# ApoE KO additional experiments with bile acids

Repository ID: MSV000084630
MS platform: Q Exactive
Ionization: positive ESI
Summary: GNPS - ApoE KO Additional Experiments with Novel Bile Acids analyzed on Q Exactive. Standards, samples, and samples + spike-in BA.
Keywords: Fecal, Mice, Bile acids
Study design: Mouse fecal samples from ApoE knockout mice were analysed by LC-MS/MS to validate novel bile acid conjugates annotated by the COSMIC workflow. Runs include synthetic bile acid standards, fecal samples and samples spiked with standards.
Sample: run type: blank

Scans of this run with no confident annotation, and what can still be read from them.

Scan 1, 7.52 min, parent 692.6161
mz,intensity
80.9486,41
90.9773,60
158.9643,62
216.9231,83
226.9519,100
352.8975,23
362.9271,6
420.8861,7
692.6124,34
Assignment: Likely inorganic or metal-containing ion.

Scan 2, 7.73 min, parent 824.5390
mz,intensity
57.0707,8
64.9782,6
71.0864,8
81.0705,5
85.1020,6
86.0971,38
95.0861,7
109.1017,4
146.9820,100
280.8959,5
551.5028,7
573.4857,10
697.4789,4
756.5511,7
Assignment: Small ions: 95.0861 C7H11+, 86.0971 C5H12N+, 85.1020 C6H13+, 71.0864 C5H11+, 57.0707 C4H9+. Formula: undetermined. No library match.

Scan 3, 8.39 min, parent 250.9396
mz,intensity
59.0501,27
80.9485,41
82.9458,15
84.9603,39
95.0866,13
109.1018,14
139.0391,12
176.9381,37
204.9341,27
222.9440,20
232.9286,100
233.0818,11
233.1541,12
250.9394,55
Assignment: Neutral losses: H2O to 232.9286, CO to 222.9440, CH2O2 to 204.9341. Formula: undetermined. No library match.

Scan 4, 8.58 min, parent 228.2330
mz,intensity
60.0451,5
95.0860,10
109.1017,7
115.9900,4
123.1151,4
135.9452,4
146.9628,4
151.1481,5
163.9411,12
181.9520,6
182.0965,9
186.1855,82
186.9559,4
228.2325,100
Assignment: Neutral losses: C3H6 to 186.1855. Tentative composition C14H30NO+. This spectrum alone may not be enough to confirm it.
Ranked candidates for C14H29NO [M+H]+: 0.14 N-propan-2-ylundecanamide, CCCCCCCCCCC(=O)NC(C)C; 0.05 N-propylundecanamide, CCCCCCCCCCC(=O)NCCC; 0.03 NN-Dimethyllauramide, CCCCCCCCCCCC(=O)N(C)C; 0.78 something else
